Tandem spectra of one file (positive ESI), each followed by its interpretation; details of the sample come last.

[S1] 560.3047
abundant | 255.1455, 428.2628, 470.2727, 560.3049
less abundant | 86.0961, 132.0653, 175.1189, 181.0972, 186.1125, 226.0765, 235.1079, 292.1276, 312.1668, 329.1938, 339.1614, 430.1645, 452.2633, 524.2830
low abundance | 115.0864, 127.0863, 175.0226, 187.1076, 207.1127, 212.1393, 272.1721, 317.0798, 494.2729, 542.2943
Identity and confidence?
Neutral losses: 2 H2O to 524.2830, C5H8O4 to 428.2628. Low-mass fragments fit 132.0653 C5H10NO3+, 127.0863 C6H11N2O+, 115.0864 C5H11N2O+, 86.0961 C5H12N+. No confident formula. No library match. RT 1.3 min.

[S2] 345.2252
abundant | 70.0650 [C4H8N+], 86.0962 [C5H12N+], 143.1180 [C7H15N2O+], 175.1192 [C6H15N4O2+]
less abundant | 60.0555, 72.0806 [C4H10N+], 75.0551 [C2H7N2O+], 86.0599 [C4H8NO+], 115.0865 [C5H11N2O+], 116.0705 [C5H10NO2+], 158.0926 [C6H12N3O2+], 345.2262 [precursor]
low abundance | 69.0697 [C5H9+], 112.0868 [C5H10N3+], 114.1024 [C5H12N3+], 127.0866, 130.0974 [C5H12N3O+], 133.0610, 143.0818 [C6H11N2O2+], 156.1132 [C7H14N3O+], 157.1083, 171.0766, 171.1131 [C8H15N2O2+], 185.1651 [C10H21N2O+], 187.1082 [C8H15N2O3+], 215.1144 [C8H15N4O3+], 232.1409 [C8H18N5O3+], 310.1888
Identity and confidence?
Tentatively Gly-Ile-Arg, CCC(C)C(NC(=O)CN)C(=O)NC(CCCN=C(N)N)C(=O)O or a related isomer (C14H28N6O4, [M+H]+). Likely class: Polypeptides. Estimated probability 0.52. RT 1.3 min.

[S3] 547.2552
abundant | 263.1062, 320.1278
less abundant | 72.0807 [C4H10N+], 127.0866 [C6H11N2O+], 166.0534 [C5H12NO3S+]
low abundance | 155.0815 [C7H11N2O2+], 199.1080 [C9H15N2O3+], 256.1294 [C11H18N3O4+], 419.1962 [C17H31N4O6S+], 547.2530 [precursor]
Which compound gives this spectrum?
Ion formula probably C22H39N6O8S+. Another ion of the same compound would help confirm this. Estimated probability 0.64. RT 1.9 min.

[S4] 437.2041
abundant | 189.0871 [C7H13N2O4+], 221.1287 [C12H17N2O2+]
less abundant | 85.0396 [C3H5N2O+], 86.0600 [C4H8NO+], 366.1830
low abundance | 70.0651 [C4H8N+], 81.0335, 86.0964 [C5H12N+], 108.0444 [C6H6NO+], 110.0712 [C5H8N3+], 136.0393, 156.0768 [C6H10N3O2+], 164.1071, 195.0762, 205.0973, 215.1395, 223.0717, 249.1238 [C13H17N2O3+], 268.1273, 269.1305, 365.1804
What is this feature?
Ion formula probably C20H29N4O7+. Estimated probability 0.51. RT 2.0 min.

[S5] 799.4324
abundant | 173.0920 [C7H13N2O3+], 400.2194
less abundant | 116.0705 [C5H10NO2+], 229.1183 [C10H17N2O4+], 270.1926 [C12H24N5O2+], 271.1956, 272.1607 [C12H22N3O4+], 285.1559 [C12H21N4O4+]
low abundance | 127.0866 [C6H11N2O+], 155.0813 [C7H11N2O2+], 174.0957, 183.1130 [C9H15N2O2+], 187.1074 [C8H15N2O3+], 189.0871 [C7H13N2O4+], 210.1237, 211.1440 [C11H19N2O2+], 212.1404, 215.1388 [C10H19N2O3+], 228.1346 [C10H18N3O3+], 230.1216, 240.1340, 244.1290 [C10H18N3O4+], 257.1607 [C11H21N4O3+], 304.1770, 382.2087, 399.2270, 401.2226, 471.2531
Annotation?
Likely formula C17H29N5O6 ([2M+H]+, ion C34H59N10O12+). Likely class: Polypeptides. Another ion of the same compound would help confirm this. Estimated probability 0.77. RT 2.1 min.

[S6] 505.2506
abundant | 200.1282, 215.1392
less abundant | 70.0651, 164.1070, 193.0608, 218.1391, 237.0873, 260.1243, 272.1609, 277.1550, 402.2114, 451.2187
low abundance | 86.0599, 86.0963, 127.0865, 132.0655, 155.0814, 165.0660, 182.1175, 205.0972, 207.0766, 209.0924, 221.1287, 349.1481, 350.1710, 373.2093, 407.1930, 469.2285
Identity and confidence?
Neutral losses: 3 H2O to 451.2187. Low-mass fragments fit 164.1070 C10H14NO+, 155.0814 C7H11N2O2+, 132.0655 C5H10NO3+, 127.0865 C6H11N2O+, 86.0963 C5H12N+, 86.0599 C4H8NO+, 70.0651 C4H8N+. Formula candidates: C21H37N4O10+ (score 0.37, explains 96%). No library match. RT 2.2 min.

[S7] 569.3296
abundant | 229.1549 [C11H21N2O3+], 270.1451 [C12H20N3O4+]
less abundant | 86.0964 [C5H12N+], 116.0705 [C5H10NO2+], 127.0866 [C6H11N2O+], 155.0815 [C7H11N2O2+], 173.0922 [C7H13N2O3+], 189.0870 [C7H13N2O4+], 286.1767 [C13H24N3O4+], 383.2292 [C18H31N4O5+]
low abundance | 86.0600 [C4H8NO+], 143.1179, 155.1180, 183.1128 [C9H15N2O2+], 183.1493 [C10H19N2O+], 229.1186 [C10H17N2O4+], 266.1502, 268.1663, 282.1818, 286.1401 [C12H20N3O5+], 323.1714, 341.1816, 369.2128, 569.3266 [precursor]
Annotation?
Ion formula probably C26H45N6O8+. A better scan would help confirm this. Estimated probability 0.84. RT 3.7 min.

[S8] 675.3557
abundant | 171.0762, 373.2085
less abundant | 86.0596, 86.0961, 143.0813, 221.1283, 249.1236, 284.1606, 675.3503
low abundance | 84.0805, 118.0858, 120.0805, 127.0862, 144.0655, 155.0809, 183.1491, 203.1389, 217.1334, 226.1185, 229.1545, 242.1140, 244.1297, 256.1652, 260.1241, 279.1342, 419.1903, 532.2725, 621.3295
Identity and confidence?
Low-mass fragments fit 171.0762 C7H11N2O3+, 144.0655 C6H10NO3+, 143.0813 C6H11N2O2+, 120.0805 C8H10N+, 118.0858 C5H12NO2+, 86.0961 C5H12N+, 86.0596 C4H8NO+, 84.0805 C5H10N+. No confident formula. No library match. RT 3.7 min.

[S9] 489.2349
abundant | 70.0650 [C4H8N+], 72.0807 [C4H10N+], 84.0807 [C5H10N+], 217.1343 [C13H17N2O+], 320.1618
less abundant | 85.0840, 89.1073 [C4H13N2+], 120.0808 [C8H10N+], 127.0867 [C6H11N2O+], 155.0816 [C7H11N2O2+], 223.1085 [C11H15N2O3+], 245.1294 [C14H17N2O2+], 377.1840 [C20H27NO6+•]
low abundance | 73.0840, 86.0963 [C5H12N+], 90.1106, 129.1023, 137.0236 [C7H5O3+], 217.2029, 220.0975 [C12H14NO3+], 221.1008, 268.1667, 274.1563, 302.1514, 353.2201, 354.2230, 387.2413, 402.1399
Annotation?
[M+H]+ of C24H32N4O7; best candidate, uncertain: Cepaciachelin, NCCCCNC(=O)C(CCCCNC(=O)c1cccc(O)c1O)NC(=O)c1cccc(O)c1O. A better scan would help confirm this. Estimated probability 0.67. RT 4.4 min.
Possible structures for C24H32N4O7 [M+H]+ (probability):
- 67% Cepaciachelin, NCCCCNC(=O)C(CCCCNC(=O)c1cccc(O)c1O)NC(=O)c1cccc(O)c1O
- 33% none of these

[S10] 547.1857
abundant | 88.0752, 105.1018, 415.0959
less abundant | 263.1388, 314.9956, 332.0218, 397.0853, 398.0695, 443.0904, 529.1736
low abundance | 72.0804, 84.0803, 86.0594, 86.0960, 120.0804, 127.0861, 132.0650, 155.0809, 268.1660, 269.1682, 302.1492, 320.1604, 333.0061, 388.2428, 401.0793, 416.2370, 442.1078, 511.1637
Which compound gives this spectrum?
Neutral losses: H2O to 529.1736, 2 H2O to 511.1637. Formula candidates: C26H24FN8O5+ (score 0.90, explains 97%). If right, neutral C26H23FN8O5, [M+H]+. Under C26H24FN8O5+: main product ions: 529.1736 C26H22FN8O4+, 511.1637 C26H20FN8O3+, 443.0904 C22H12FN6O4+, 415.0959 C21H12FN6O3+, 397.0853 C21H10FN6O2+, 263.1388 C14H19N2O3+, 155.0809 C7H11N2O2+, 127.0861 C6H11N2O+, 120.0804 C8H10N+, 105.1018 C4H13N2O+, 88.0752 C4H10NO+, 86.0960 C5H12N+, 84.0803 C5H10N+, 72.0804 C4H10N+. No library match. RT 4.4 min.

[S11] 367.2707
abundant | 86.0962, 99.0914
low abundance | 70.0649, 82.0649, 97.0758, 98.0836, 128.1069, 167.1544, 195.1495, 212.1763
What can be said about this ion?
Formula candidates: C19H35N4O3+ (score 0.71, explains 100%). If right, neutral C19H34N4O3, [M+H]+. Under C19H35N4O3+: fragment formulas: 212.1763 C11H22N3O+, 195.1495 C11H19N2O+, 167.1544 C10H19N2+, 128.1069 C7H14NO+, 99.0914 C5H11N2+, 86.0962 C5H12N+, 82.0649 C5H8N+. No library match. RT 4.5 min.

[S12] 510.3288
abundant | 70.0651 [C4H8N+], 211.1807 [C12H23N2O+], 239.1757 [C13H23N2O2+], 272.1609 [C12H22N3O4+]
less abundant | 72.0808 [C4H10N+], 86.0964 [C5H12N+], 154.1590 [C10H20N+], 169.1337 [C9H17N2O+], 195.1493 [C11H19N2O+], 197.1286 [C10H17N2O2+], 223.1445 [C12H19N2O2+], 229.1551 [C11H21N2O3+], 397.2448 [C19H33N4O5+]
low abundance | 84.0808 [C5H10N+], 98.0964 [C6H12N+], 116.0707 [C5H10NO2+], 120.0808 [C8H10N+], 127.0866 [C6H11N2O+], 155.0815 [C7H11N2O2+], 183.1130 [C9H15N2O2+], 183.1496 [C10H19N2O+], 225.1600 [C12H21N2O2+], 282.1819 [C14H24N3O3+], 286.1770 [C13H24N3O4+], 322.2127 [C17H28N3O3+], 407.3021 [C22H39N4O3+], 435.2965 [C23H39N4O4+ (C2H5NO2 lost)], 510.3275 [precursor]
Annotation?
Likely formula C25H43N5O6 ([M+H]+, ion C25H44N5O6+). Estimated probability 0.78. RT 5.0 min.

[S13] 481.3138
abundant | 195.1243 [C9H15N4O+]
less abundant | 70.0652 [C4H8N+], 86.0965 [C5H12N+], 196.1084 [C9H14N3O2+], 308.2086 [C15H26N5O2+], 463.3024 [C23H39N6O4+ (H2O lost)]
low abundance | 72.0809 [C4H10N+], 84.0809, 86.0601, 116.0708, 120.0810, 127.0867, 128.1071, 136.0760, 137.0235, 155.0816, 156.0657, 178.1343, 213.1350, 228.0983, 263.1394 [C14H19N2O3+], 263.1873 [C14H23N4O+], 481.3120 [precursor]
Best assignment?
Ion formula probably C23H41N6O5+. Another ion of the same compound would help confirm this. Estimated probability 0.70. RT 5.1 min.

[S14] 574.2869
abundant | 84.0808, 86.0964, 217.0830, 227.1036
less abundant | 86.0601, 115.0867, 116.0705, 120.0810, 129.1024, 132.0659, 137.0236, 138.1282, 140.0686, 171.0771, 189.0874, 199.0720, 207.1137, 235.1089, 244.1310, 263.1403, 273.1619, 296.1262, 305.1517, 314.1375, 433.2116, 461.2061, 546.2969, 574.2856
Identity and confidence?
Low-mass fragments fit 171.0771 C7H11N2O3+, 138.1282 C9H16N+, 132.0659 C5H10NO3+, 129.1024 C6H13N2O+, 120.0810 C8H10N+, 116.0705 C5H10NO2+, 115.0867 C5H11N2O+, 86.0964 C5H12N+, 86.0601 C4H8NO+, 84.0808 C5H10N+. No confident formula. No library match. RT 5.8 min.

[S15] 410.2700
abundant | 235.1482 [C18H19+], 317.2266 [C24H29+ (C2H7NO3 lost)], 335.2368 [C24H31O+ (C2H5NO2 lost)]
less abundant | 76.0390 [C2H6NO2+], 199.1478 [C15H19+], 209.1324 [C16H17+], 225.1637 [C17H21+], 227.1429 [C16H19O+], 253.1586 [C18H21O+]
low abundance | 85.0645 [C5H9O+], 93.0695 [C7H9+], 95.0852 [C7H11+], 143.0850 [C11H11+], 157.1007 [C12H13+], 158.0808 [C7H12NO3+], 166.1225 [C10H16NO+], 169.1011 [C13H13+], 183.1165 [C14H15+], 185.0957 [C13H13O+], 197.1323 [C15H17+], 211.1479 [C16H19+], 223.1479 [C17H19+], 249.1640 [C19H21+], 261.1636 [C20H21+], 267.1751 [C19H23O+], 291.2112 [C22H27+], 350.1962, 410.2692 [precursor]
What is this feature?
Ion formula probably C26H36NO3+. Estimated probability 0.77. RT 6.7 min.

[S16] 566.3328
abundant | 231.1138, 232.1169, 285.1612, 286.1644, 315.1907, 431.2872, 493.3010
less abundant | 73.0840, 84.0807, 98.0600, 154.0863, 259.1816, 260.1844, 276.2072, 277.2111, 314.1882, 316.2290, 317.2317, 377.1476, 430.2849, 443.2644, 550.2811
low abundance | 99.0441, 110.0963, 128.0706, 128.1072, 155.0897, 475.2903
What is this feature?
Ion formula probably C30H48NO9+. A better scan would help confirm this. RT 8.7 min.

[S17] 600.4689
abundant | 89.0596 [C4H9O2+], 133.0859 [C6H13O3+]
less abundant | 90.0630, 415.2538 [C18H39O10+], 416.2575
low abundance | 87.0440 [C4H7O2+], 134.0893, 177.1122 [C8H17O4+], 178.1156, 221.1383
Which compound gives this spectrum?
Likely Polidocanol, CCCCCCCCCCCCOCCOCCOCCOCCOCCOCCOCCOCCOCCO or a close isomer (C30H62O10, [M+NH4]+). Likely class: Organooxygen compounds. Estimated probability 0.84. RT 11.2 min.
Possible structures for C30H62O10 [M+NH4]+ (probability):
- 84% Polidocanol, CCCCCCCCCCCCOCCOCCOCCOCCOCCOCCOCCOCCOCCO
- 16% none of these

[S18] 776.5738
abundant | 89.0597 [C4H9O2+], 133.0860 [C6H13O3+]
less abundant | 87.0440 [C4H7O2+], 177.1123 [C8H17O4+], 591.3581 [C26H55O14+]
low abundance | 117.0910, 131.0703 [C6H11O3+], 175.0966 [C8H15O4+], 221.1386 [C10H21O5+], 265.1649, 283.1756, 309.1910, 327.2018, 353.2170, 547.3314, 776.5715 [precursor]
Annotation?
Ion formula probably C38H82NO14+. Estimated probability 0.50. RT 11.2 min.
Possible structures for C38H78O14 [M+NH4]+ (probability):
- 42% CCCCCCCCCCCCOCCOCCOCCOCCOCCOCCOCCOCCOCCOCCOCCOCCOCCO
- 58% none of these

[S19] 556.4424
abundant | 89.0596 [C4H9O2+], 133.0858 [C6H13O3+]
less abundant | 90.0630, 371.2276 [C16H35O9+], 372.2310
low abundance | 87.0439 [C4H7O2+], 134.0892, 177.1122 [C8H17O4+], 178.1156, 283.1757, 284.1786, 328.2047
Best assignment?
Likely Octaethylene glycol monododecyl ether, CCCCCCCCCCCCOCCOCCOCCOCCOCCOCCOCCOCCO or a close isomer (C28H58O9, [M+NH4]+). Estimated probability 0.73. RT 11.2 min.
Possible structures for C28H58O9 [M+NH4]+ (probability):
- 73% Octaethylene glycol monododecyl ether, CCCCCCCCCCCCOCCOCCOCCOCCOCCOCCOCCOCCO
- 27% none of these

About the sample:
Sample origin: Burkholderia
Acquired on: Orbitrap ID-X
Study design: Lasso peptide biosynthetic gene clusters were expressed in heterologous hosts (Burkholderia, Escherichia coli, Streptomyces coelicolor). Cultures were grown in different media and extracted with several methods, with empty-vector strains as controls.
Medium: 2S4G
Method: Orbitrap ID-X LC-MS/MS
Extract: butanol
Project: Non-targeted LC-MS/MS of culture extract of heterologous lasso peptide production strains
